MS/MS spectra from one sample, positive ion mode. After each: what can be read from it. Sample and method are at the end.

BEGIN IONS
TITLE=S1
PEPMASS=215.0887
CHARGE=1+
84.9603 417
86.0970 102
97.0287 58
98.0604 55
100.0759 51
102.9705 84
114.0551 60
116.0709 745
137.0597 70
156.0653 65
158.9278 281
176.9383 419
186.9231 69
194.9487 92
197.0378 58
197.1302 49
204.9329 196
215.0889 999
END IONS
By mass alone: 98.0604 C5H8NO+. Observed at 1.3 min.

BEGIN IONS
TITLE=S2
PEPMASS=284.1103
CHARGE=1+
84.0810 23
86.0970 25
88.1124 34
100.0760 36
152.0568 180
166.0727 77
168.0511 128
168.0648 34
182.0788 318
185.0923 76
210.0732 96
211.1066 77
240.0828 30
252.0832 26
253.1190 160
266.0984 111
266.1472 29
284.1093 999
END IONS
By mass alone: 166.0727 C6H8N5O+, 100.0760 C5H10NO+, 88.1124 C5H14N+, 86.0970 C5H12N+, 84.0810 C5H10N+. Observed at 1.2 min.

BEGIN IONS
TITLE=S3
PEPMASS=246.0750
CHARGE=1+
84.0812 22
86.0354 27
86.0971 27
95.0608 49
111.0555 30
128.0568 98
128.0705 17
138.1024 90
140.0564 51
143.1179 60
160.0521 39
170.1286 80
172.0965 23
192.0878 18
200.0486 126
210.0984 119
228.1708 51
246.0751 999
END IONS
Neutral losses: HCl to 210.0984. By mass alone: 138.1024 C7H12N3+, 111.0555 C5H7N2O+, 95.0608 C5H7N2+, 86.0971 C5H12N+, 84.0812 C5H10N+. Observed at 1.3 min.

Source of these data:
Source given for the study: environmental samples
MS platform: Q Exactive
Preparation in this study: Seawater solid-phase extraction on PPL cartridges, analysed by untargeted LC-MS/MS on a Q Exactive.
Material: coastal sea water DOM
Extract: PPL solid-phase extraction
Data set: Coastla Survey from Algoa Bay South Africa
